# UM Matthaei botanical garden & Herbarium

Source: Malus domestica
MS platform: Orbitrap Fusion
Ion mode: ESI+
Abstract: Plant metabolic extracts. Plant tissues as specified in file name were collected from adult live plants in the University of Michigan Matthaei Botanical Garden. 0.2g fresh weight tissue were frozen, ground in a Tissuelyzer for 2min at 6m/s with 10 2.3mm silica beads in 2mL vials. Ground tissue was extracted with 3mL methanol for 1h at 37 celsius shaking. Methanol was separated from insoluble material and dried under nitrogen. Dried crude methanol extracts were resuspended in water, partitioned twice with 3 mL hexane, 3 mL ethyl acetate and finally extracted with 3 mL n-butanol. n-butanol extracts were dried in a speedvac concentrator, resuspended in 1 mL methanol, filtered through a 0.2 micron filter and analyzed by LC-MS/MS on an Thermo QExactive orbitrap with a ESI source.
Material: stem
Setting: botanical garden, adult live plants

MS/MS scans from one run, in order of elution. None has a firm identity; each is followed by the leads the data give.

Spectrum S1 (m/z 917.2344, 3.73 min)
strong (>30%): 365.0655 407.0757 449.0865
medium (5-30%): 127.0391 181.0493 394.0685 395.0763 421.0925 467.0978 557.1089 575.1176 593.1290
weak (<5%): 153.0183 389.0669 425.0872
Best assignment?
Likely formula C42H44O23 ([M+H]+, ion C42H45O23+). Confidence 0.77.
Peak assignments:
- 127.0391 C6H7O3+
- 153.0183 C7H5O4+
- 181.0493 C9H9O4+
- 365.0655 C20H13O7+
- 389.0669 C22H13O7+
- 395.0763 C21H15O8+
- 407.0757 C22H15O8+
- 421.0925 C23H17O8+
- 425.0872 C22H17O9+
- 449.0865 C24H17O9+
- 467.0978 C24H19O10+
- 557.1089 C30H21O11+
- 575.1176 C30H23O12+
- 593.1290 C30H25O13+

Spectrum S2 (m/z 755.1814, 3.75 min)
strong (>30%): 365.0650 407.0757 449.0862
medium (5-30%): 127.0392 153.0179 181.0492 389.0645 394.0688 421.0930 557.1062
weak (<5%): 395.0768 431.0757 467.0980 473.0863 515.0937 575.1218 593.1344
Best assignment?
Likely formula C36H34O18 ([M+H]+, ion C36H35O18+). Likely class: Flavonoids. Confidence 0.78.
Peak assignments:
- 127.0392 C6H7O3+
- 153.0179 C7H5O4+
- 181.0492 C9H9O4+
- 365.0650 C20H13O7+
- 389.0645 C22H13O7+
- 407.0757 C22H15O8+
- 421.0930 C23H17O8+
- 449.0862 C24H17O9+
- 467.0980 C24H19O10+
- 557.1062 C30H21O11+

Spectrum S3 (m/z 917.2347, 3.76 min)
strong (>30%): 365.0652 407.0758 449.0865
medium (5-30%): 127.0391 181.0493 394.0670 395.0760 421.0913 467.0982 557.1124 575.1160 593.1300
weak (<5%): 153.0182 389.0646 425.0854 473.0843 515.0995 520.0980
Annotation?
Likely formula C42H44O23 ([M+H]+, ion C42H45O23+). Confidence 0.77.
Peak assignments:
- 127.0391 C6H7O3+
- 153.0182 C7H5O4+
- 181.0493 C9H9O4+
- 365.0652 C20H13O7+
- 389.0646 C22H13O7+
- 395.0760 C21H15O8+
- 407.0758 C22H15O8+
- 421.0913 C23H17O8+
- 449.0865 C24H17O9+
- 467.0982 C24H19O10+
- 557.1124 C23H25O16+
- 575.1160 C30H23O12+
- 593.1300 C30H25O13+

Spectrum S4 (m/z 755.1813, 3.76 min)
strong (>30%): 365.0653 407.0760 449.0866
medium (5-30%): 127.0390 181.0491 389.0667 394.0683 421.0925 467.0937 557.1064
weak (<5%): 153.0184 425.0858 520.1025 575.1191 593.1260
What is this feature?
Likely formula C36H34O18 ([M+H]+, ion C36H35O18+). Likely class: Flavonoids. Confidence 0.78.
Peak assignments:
- 127.0390 C6H7O3+
- 153.0184 C7H5O4+
- 181.0491 C9H9O4+
- 365.0653 C20H13O7+
- 389.0667 C22H13O7+
- 407.0760 C22H15O8+
- 421.0925 C23H17O8+
- 425.0858 C22H17O9+
- 449.0866 C24H17O9+
- 557.1064 C30H21O11+

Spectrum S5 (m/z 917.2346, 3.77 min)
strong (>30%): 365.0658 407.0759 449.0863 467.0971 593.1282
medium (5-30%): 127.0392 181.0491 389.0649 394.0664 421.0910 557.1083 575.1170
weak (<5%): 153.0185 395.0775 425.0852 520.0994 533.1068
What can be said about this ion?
Likely formula C42H44O23 ([M+H]+, ion C42H45O23+). Confidence 0.77.
Peak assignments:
- 127.0392 C6H7O3+
- 153.0185 C7H5O4+
- 181.0491 C9H9O4+
- 365.0658 C20H13O7+
- 389.0649 C22H13O7+
- 407.0759 C22H15O8+
- 421.0910 C23H17O8+
- 425.0852 C22H17O9+
- 449.0863 C24H17O9+
- 467.0971 C24H19O10+
- 557.1083 C30H21O11+
- 575.1170 C30H23O12+
- 593.1282 C30H25O13+

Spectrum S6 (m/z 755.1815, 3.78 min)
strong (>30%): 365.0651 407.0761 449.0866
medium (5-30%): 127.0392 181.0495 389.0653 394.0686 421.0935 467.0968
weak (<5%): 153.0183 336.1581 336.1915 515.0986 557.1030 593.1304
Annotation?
Likely formula C36H34O18 ([M+H]+, ion C36H35O18+). Likely class: Flavonoids. Confidence 0.78.
Peak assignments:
- 127.0392 C6H7O3+
- 181.0495 C9H9O4+
- 365.0651 C20H13O7+
- 389.0653 C22H13O7+
- 407.0761 C22H15O8+
- 421.0935 C23H17O8+
- 449.0866 C24H17O9+
- 467.0968 C24H19O10+

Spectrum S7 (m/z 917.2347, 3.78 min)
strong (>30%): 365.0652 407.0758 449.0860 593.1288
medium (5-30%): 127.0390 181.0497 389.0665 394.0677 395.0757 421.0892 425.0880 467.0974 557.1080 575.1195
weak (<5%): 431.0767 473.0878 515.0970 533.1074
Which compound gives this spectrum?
Likely formula C42H44O23 ([M+H]+, ion C42H45O23+). Confidence 0.77.
Peak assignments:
- 127.0390 C6H7O3+
- 181.0497 C9H9O4+
- 365.0652 C20H13O7+
- 389.0665 C22H13O7+
- 395.0757 C21H15O8+
- 407.0758 C22H15O8+
- 425.0880 C22H17O9+
- 431.0767 C24H15O8+
- 449.0860 C24H17O9+
- 467.0974 C24H19O10+
- 557.1080 C30H21O11+
- 575.1195 C30H23O12+
- 593.1288 C30H25O13+

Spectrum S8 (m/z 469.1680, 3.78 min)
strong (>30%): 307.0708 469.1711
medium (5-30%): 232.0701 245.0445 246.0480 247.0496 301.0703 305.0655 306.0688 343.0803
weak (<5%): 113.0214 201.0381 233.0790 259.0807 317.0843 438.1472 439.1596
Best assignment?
Tentative composition C22H29O11+. This scan alone may not settle the call.

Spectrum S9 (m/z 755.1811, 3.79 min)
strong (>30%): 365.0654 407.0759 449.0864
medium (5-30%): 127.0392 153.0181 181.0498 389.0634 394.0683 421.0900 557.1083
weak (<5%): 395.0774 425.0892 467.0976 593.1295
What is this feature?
Likely formula C36H34O18 ([M+H]+, ion C36H35O18+). Likely class: Flavonoids. Confidence 0.78.
Peak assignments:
- 127.0392 C6H7O3+
- 153.0181 C7H5O4+
- 181.0498 C9H9O4+
- 365.0654 C20H13O7+
- 407.0759 C22H15O8+
- 421.0900 C23H17O8+
- 449.0864 C24H17O9+
- 557.1083 C30H21O11+

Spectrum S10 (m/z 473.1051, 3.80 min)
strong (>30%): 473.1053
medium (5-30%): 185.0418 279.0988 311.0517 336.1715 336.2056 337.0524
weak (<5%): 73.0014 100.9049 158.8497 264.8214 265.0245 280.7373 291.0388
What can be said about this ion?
Likely formula C21H22O11 ([M+Na]+, ion C21H22NaO11+). Confidence 0.73.
Peak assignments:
- 185.0418 C6H10NaO5+
- 279.0988 C16H16NaO3+
- 311.0517 C15H12NaO6+
- 337.0524 C13H14NaO9+
- 473.1053 C21H22NaO11+ (precursor)

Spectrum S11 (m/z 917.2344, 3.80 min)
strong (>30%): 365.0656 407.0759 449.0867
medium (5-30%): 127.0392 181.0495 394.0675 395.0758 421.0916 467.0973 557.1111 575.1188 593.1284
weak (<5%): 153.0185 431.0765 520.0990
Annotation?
Likely formula C42H44O23 ([M+H]+, ion C42H45O23+). Confidence 0.77.
Peak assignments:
- 127.0392 C6H7O3+
- 153.0185 C7H5O4+
- 181.0495 C9H9O4+
- 365.0656 C20H13O7+
- 395.0758 C21H15O8+
- 407.0759 C22H15O8+
- 421.0916 C23H17O8+
- 449.0867 C24H17O9+
- 467.0973 C24H19O10+
- 557.1111 C30H21O11+
- 575.1188 C30H23O12+
- 593.1284 C30H25O13+

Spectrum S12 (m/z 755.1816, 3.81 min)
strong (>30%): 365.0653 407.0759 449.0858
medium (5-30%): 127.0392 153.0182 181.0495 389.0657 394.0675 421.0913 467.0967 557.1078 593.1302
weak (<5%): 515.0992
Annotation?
Likely formula C36H34O18 ([M+H]+, ion C36H35O18+). Likely class: Flavonoids. Confidence 0.78.
Peak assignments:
- 127.0392 C6H7O3+
- 153.0182 C7H5O4+
- 181.0495 C9H9O4+
- 365.0653 C20H13O7+
- 389.0657 C22H13O7+
- 407.0759 C22H15O8+
- 421.0913 C23H17O8+
- 449.0858 C24H17O9+
- 467.0967 C24H19O10+
- 557.1078 C30H21O11+
- 593.1302 C30H25O13+

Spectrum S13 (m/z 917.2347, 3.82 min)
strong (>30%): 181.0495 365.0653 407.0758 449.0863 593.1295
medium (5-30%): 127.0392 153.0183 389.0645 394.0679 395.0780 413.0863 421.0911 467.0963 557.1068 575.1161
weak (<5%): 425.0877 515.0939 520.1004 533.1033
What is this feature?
Likely formula C42H44O23 ([M+H]+, ion C42H45O23+). Confidence 0.77.
Peak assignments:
- 127.0392 C6H7O3+
- 153.0183 C7H5O4+
- 181.0495 C9H9O4+
- 365.0653 C20H13O7+
- 389.0645 C22H13O7+
- 395.0780 C21H15O8+
- 407.0758 C22H15O8+
- 413.0863 C21H17O9+
- 421.0911 C23H17O8+
- 425.0877 C22H17O9+
- 449.0863 C24H17O9+
- 467.0963 C24H19O10+
- 557.1068 C30H21O11+
- 575.1161 C30H23O12+
- 593.1295 C30H25O13+

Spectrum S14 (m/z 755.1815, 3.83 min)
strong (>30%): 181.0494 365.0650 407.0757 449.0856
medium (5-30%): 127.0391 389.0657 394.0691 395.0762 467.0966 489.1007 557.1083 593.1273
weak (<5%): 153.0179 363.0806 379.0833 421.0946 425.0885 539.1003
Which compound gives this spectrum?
Likely formula C36H34O18 ([M+H]+, ion C36H35O18+). Likely class: Flavonoids. Confidence 0.78.
Peak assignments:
- 127.0391 C6H7O3+
- 181.0494 C9H9O4+
- 365.0650 C20H13O7+
- 379.0833 C21H15O7+
- 389.0657 C22H13O7+
- 395.0762 C21H15O8+
- 407.0757 C22H15O8+
- 425.0885 C22H17O9+
- 449.0856 C24H17O9+
- 467.0966 C24H19O10+
- 489.1007 C23H21O12+
- 557.1083 C30H21O11+
- 593.1273 C30H25O13+

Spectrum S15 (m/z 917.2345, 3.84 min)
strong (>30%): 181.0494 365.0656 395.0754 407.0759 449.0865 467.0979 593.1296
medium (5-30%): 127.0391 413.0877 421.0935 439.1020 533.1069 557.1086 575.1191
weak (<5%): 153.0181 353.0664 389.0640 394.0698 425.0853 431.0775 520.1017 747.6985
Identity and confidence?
Likely formula C42H44O23 ([M+H]+, ion C42H45O23+). Confidence 0.76.
Peak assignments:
- 127.0391 C6H7O3+
- 181.0494 C9H9O4+
- 365.0656 C20H13O7+
- 389.0640 C22H13O7+
- 395.0754 C21H15O8+
- 407.0759 C22H15O8+
- 413.0877 C21H17O9+
- 421.0935 C23H17O8+
- 425.0853 C22H17O9+
- 439.1020 C23H19O9+
- 449.0865 C24H17O9+
- 467.0979 C24H19O10+
- 533.1069 C28H21O11+
- 557.1086 C30H21O11+
- 575.1191 C30H23O12+
- 593.1296 C30H25O13+

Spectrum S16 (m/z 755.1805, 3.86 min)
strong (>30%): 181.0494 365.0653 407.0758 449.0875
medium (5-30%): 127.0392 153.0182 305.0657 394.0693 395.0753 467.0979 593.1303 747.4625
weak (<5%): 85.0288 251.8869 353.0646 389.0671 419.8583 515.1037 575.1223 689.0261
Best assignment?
Likely formula C36H34O18 ([M+H]+, ion C36H35O18+). Likely class: Flavonoids. Confidence 0.77.
Peak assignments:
- 85.0288 C4H5O2+
- 127.0392 C6H7O3+
- 153.0182 C7H5O4+
- 181.0494 C9H9O4+
- 305.0657 C15H13O7+
- 353.0646 C19H13O7+
- 365.0653 C20H13O7+
- 395.0753 C21H15O8+
- 407.0758 C22H15O8+
- 449.0875 C24H17O9+
- 467.0979 C24H19O10+
- 575.1223 C23H27O17+
- 593.1303 C30H25O13+

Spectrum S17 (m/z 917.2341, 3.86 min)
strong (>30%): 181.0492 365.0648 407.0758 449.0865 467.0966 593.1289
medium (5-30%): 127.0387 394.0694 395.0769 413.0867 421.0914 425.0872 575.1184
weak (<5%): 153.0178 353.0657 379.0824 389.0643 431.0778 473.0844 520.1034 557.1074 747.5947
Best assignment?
Likely formula C42H44O23 ([M+H]+, ion C42H45O23+). Confidence 0.77.
Peak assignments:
- 127.0387 C6H7O3+
- 181.0492 C9H9O4+
- 353.0657 C19H13O7+
- 365.0648 C20H13O7+
- 389.0643 C22H13O7+
- 395.0769 C21H15O8+
- 407.0758 C22H15O8+
- 413.0867 C21H17O9+
- 421.0914 C23H17O8+
- 425.0872 C22H17O9+
- 449.0865 C24H17O9+
- 467.0966 C24H19O10+
- 557.1074 C30H21O11+
- 575.1184 C30H23O12+
- 593.1289 C30H25O13+

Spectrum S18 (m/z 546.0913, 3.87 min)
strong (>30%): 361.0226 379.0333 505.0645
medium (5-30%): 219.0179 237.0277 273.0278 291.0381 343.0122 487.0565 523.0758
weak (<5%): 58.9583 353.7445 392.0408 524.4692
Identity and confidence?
Neutral losses: C8H13NO5 to 343.0122. Candidate ion formulas, none certain: C21H24NO14S+, score 0.89. The first would be C21H20O14S as [M+NH4]+. Under C21H24NO14S+: fragments: 505.0645 C19H21O14S+, 487.0565 C19H19O13S+, 379.0333 C13H15O11S+, 361.0226 C13H13O10S+, 343.0122 C13H11O9S+, 291.0381 C7H15O10S+, 273.0278 C7H13O9S+, 219.0179 C4H11O8S+.

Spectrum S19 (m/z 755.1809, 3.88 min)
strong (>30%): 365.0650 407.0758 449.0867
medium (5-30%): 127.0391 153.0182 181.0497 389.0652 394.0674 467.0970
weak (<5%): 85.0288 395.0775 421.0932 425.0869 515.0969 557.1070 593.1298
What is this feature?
Likely formula C36H34O18 ([M+H]+, ion C36H35O18+). Likely class: Flavonoids. Confidence 0.78.
Peak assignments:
- 85.0288 C4H5O2+
- 127.0391 C6H7O3+
- 153.0182 C7H5O4+
- 181.0497 C9H9O4+
- 365.0650 C20H13O7+
- 389.0652 C22H13O7+
- 407.0758 C22H15O8+
- 421.0932 C23H17O8+
- 449.0867 C24H17O9+
- 467.0970 C24H19O10+
- 557.1070 C30H21O11+
- 593.1298 C30H25O13+

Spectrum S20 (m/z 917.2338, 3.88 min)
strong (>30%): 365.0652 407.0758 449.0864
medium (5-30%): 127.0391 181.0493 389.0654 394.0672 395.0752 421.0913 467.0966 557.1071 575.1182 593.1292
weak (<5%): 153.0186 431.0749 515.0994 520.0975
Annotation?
Likely formula C42H44O23 ([M+H]+, ion C42H45O23+). Confidence 0.77.
Peak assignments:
- 127.0391 C6H7O3+
- 181.0493 C9H9O4+
- 365.0652 C20H13O7+
- 389.0654 C22H13O7+
- 395.0752 C21H15O8+
- 407.0758 C22H15O8+
- 421.0913 C23H17O8+
- 431.0749 C24H15O8+
- 449.0864 C24H17O9+
- 467.0966 C24H19O10+
- 515.0994 C28H19O10+
- 557.1071 C30H21O11+
- 575.1182 C30H23O12+
- 593.1292 C30H25O13+

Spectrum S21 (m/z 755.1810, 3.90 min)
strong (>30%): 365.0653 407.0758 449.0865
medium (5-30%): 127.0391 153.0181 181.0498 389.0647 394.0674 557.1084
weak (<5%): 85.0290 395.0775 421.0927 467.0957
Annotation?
Likely formula C36H34O18 ([M+H]+, ion C36H35O18+). Likely class: Flavonoids. Confidence 0.78.
Peak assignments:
- 127.0391 C6H7O3+
- 153.0181 C7H5O4+
- 181.0498 C9H9O4+
- 365.0653 C20H13O7+
- 389.0647 C22H13O7+
- 407.0758 C22H15O8+
- 421.0927 C23H17O8+
- 449.0865 C24H17O9+
- 467.0957 C24H19O10+
- 557.1084 C30H21O11+

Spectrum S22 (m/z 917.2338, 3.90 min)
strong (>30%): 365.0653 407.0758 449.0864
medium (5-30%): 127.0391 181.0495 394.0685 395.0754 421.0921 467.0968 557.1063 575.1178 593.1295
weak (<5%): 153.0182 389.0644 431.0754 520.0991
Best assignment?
Likely formula C42H44O23 ([M+H]+, ion C42H45O23+). Confidence 0.77.
Peak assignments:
- 127.0391 C6H7O3+
- 181.0495 C9H9O4+
- 365.0653 C20H13O7+
- 389.0644 C22H13O7+
- 395.0754 C21H15O8+
- 407.0758 C22H15O8+
- 421.0921 C23H17O8+
- 449.0864 C24H17O9+
- 467.0968 C24H19O10+
- 557.1063 C30H21O11+
- 575.1178 C30H23O12+
- 593.1295 C30H25O13+
